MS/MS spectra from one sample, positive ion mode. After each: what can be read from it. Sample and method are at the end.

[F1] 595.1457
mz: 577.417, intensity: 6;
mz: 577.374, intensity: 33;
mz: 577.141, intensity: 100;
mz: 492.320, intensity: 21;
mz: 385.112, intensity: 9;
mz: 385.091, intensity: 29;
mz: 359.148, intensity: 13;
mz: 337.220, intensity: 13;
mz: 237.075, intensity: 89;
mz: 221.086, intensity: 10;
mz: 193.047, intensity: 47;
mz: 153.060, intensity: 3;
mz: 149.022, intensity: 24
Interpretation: Ion C30H27O13+, likely [M+H]+ of C30H26O13; structure open. Observed at 5.4 min.

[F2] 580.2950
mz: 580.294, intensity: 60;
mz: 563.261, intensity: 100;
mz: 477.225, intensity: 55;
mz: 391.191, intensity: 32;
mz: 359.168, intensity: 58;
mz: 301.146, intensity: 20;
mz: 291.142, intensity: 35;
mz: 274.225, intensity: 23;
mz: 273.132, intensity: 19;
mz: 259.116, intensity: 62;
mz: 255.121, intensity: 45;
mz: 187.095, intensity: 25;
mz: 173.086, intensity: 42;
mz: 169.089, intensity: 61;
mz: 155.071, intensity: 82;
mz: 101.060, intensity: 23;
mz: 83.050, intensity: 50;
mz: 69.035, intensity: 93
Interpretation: The ion is C26H46NO13+. This scan alone may not settle the call. (p = 0.94). Observed at 5.4 min.
Annotated peaks: 580.294 = precursor | 359.168 = C17H27O8+ | 291.142 = C13H23O7+ | 273.132 = C13H21O6+ | 259.116 = C12H19O6+ | 255.121 = C13H19O5+ | 155.071 = C8H11O3+ | 101.060 = C5H9O2+ | 83.050 = C5H7O+ | 69.035 = C4H5O+

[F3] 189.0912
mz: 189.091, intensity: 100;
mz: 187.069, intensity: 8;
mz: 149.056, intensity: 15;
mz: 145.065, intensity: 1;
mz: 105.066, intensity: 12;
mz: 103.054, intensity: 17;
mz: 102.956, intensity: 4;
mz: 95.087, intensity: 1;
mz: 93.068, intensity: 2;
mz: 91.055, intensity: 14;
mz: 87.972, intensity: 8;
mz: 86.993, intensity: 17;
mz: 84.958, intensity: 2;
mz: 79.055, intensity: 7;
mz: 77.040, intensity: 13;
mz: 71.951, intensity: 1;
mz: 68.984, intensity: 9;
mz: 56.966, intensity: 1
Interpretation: Small ions: 95.087 C7H11+, 91.055 C7H7+, 79.055 C6H7+. Often a marker: 91.055 (benzyl or tropylium); isomers are possible. Observed at 5.4 min.

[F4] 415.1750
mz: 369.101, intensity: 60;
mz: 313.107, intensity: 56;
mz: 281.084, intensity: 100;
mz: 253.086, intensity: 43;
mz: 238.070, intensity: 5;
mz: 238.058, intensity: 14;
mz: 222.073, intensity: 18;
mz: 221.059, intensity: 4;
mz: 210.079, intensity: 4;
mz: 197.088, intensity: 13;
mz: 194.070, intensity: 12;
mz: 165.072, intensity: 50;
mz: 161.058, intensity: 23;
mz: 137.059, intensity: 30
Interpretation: Ion formula probably C23H27O7+. This scan alone may not settle the call. Some main peaks are unassigned, so the spectrum may be mixed. Observed at 5.4 min.

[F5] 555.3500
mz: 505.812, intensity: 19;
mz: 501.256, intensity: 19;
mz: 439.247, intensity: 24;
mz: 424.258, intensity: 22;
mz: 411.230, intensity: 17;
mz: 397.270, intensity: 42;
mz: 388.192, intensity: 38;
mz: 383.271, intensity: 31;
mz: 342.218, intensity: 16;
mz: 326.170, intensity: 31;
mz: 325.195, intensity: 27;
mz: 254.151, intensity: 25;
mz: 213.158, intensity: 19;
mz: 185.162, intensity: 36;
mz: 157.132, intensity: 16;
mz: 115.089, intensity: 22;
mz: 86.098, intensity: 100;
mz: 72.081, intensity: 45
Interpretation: Small ions: 86.098 C5H12N+, 72.081 C4H10N+. Often a marker: 86.098 (leucine or isoleucine immonium); isomers are possible. Observed at 5.4 min.

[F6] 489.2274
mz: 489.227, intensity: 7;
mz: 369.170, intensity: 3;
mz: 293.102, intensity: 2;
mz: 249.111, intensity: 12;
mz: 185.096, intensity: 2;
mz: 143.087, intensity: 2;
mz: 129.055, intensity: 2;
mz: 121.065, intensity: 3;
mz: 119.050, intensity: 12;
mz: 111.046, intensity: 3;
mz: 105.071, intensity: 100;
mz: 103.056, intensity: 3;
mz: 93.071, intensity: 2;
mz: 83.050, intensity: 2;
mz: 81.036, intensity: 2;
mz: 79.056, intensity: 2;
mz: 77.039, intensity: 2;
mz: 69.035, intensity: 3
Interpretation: Ranked ion formulas (unconfirmed): C30H33O6+, score 0.43. Small ions: 105.071 C8H9+. Observed at 5.4 min.

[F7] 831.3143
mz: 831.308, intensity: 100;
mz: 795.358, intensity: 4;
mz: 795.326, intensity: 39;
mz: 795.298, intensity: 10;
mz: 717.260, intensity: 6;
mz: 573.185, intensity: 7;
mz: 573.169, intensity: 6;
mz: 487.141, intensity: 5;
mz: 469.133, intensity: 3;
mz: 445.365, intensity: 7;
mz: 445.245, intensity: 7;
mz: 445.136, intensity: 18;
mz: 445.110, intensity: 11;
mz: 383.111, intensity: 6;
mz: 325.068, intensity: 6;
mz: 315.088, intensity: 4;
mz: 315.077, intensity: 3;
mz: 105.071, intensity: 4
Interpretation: Losses from the precursor: 2 H2O to 795.298. Small ions: 105.071 C8H9+. Observed at 5.5 min.

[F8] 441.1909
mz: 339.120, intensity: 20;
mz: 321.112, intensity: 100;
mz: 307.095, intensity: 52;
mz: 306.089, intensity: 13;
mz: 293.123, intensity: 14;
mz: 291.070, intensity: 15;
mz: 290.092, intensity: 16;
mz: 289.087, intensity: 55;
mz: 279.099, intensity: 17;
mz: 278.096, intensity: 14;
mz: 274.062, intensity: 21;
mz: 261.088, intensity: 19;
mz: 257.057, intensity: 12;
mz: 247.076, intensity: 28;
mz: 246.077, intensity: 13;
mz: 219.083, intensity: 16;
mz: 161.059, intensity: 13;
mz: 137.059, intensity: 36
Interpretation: Ion C25H29O7+, likely [M+H]+ of C25H28O7; structure open. (p = 0.80). Observed at 5.5 min.
Structure candidates for C25H28O7 [M+H]+, most likely first: COc1cc(C2Oc3c(OC)cc(C=CC=O)cc3C2COC(=O)CC(C)C)ccc1O (0.46) | not listed (0.54)
Annotated peaks: 339.120 = C20H19O5+ | 321.112 = C20H17O4+ | 307.095 = C19H15O4+ | 247.076 = C17H11O2+ | 161.059 = C10H9O2+ | 137.059 = C8H9O2+

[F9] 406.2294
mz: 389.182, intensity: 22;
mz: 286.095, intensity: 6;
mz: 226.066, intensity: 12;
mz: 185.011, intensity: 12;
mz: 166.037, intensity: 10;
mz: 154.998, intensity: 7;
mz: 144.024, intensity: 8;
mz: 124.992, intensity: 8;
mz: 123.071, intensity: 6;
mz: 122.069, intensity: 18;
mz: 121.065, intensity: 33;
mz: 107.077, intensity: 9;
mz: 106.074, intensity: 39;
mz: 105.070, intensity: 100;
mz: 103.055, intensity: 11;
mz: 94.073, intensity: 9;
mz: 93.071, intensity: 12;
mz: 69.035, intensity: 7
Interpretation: Small ions: 105.070 C8H9+, 103.055 C8H7+, 93.071 C7H9+, 69.035 C4H5O+. Observed at 5.5 min.

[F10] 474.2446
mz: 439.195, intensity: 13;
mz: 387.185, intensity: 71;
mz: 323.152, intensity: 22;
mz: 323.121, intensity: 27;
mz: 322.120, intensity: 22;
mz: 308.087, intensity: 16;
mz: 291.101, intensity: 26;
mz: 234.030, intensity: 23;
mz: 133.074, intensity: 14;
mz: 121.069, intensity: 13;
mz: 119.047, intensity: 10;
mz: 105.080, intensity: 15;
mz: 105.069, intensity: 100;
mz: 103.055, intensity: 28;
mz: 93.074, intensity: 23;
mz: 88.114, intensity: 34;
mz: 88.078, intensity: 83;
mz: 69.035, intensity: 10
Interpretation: Small ions: 103.055 C8H7+, 69.035 C4H5O+. Observed at 5.5 min.

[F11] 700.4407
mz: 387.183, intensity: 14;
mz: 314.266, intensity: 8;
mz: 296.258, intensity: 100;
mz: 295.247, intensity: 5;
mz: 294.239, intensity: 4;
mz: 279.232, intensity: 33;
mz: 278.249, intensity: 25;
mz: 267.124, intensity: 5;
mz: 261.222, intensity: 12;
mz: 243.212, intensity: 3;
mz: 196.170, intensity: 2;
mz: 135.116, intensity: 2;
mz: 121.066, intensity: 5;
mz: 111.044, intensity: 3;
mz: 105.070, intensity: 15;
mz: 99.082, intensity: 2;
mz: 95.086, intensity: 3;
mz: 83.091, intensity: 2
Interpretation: Small ions: 121.066 C8H9O+, 105.070 C8H9+. Observed at 5.5 min.

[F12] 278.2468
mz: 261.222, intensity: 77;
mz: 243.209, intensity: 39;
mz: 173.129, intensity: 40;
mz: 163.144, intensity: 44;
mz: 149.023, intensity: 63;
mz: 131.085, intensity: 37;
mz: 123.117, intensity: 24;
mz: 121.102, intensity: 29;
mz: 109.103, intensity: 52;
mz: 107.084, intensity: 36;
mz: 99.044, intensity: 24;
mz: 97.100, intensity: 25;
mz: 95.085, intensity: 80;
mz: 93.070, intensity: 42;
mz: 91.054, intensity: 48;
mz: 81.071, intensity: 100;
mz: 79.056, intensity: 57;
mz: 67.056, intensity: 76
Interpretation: Ranked ion formulas (unconfirmed): C18H32NO+, score 0.77. The first would be C18H31NO as [M+H]+. Under C18H32NO+: peaks explained: 261.222 C18H29O+, 243.209 C18H27+, 131.085 C10H11+, 123.117 C9H15+, 121.102 C9H13+, 109.103 C8H13+, 97.100 C7H13+, 95.085 C7H11+, 93.070 C7H9+, 91.054 C7H7+, 81.071 C6H9+. Losses from the precursor: NH3 to 261.222, H2O + NH3 to 243.209. Observed at 5.5 min.

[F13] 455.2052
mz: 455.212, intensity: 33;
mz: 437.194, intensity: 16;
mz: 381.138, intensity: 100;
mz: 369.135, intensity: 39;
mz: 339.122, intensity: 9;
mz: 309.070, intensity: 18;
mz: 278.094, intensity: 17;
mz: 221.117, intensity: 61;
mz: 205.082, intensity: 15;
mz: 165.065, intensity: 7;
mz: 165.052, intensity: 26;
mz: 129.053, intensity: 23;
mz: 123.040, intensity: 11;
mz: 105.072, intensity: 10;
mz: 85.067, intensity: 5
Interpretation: Ion formula probably C26H31O7+. Another ion of the same compound would help confirm this. Some main peaks are unassigned, so the spectrum may be mixed. Observed at 5.5 min.

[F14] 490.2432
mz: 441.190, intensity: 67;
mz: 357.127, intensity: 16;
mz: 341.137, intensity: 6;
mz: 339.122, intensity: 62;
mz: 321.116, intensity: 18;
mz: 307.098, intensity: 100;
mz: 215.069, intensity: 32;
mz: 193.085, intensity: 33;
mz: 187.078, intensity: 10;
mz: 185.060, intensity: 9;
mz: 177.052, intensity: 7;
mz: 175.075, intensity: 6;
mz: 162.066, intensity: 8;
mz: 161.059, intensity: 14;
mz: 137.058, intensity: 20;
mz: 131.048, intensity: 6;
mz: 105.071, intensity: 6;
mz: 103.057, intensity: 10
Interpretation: Ion C26H36NO8+, likely [M+NH4]+ of C26H32O8; structure open. Some main peaks are unassigned, so the spectrum may be mixed. Observed at 5.5 min.

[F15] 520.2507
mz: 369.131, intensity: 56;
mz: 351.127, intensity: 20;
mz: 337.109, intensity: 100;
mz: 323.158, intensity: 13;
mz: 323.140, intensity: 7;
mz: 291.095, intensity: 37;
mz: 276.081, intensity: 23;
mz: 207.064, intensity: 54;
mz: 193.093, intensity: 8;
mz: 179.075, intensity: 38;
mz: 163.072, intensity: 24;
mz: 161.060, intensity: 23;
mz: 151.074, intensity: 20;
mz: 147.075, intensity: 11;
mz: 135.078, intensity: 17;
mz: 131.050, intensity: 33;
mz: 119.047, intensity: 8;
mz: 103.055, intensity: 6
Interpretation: The ion is C27H38NO9+. Observed at 5.5 min.

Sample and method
Source given for the study: unidentified soil organisms
Acquired on: TripleTOF 5600
Study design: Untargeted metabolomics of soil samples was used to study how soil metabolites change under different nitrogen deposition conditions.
Method: positive mode, TripleTOF 5600
Material: soil
Dataset: Nitrogen deposition soil samples
Accession: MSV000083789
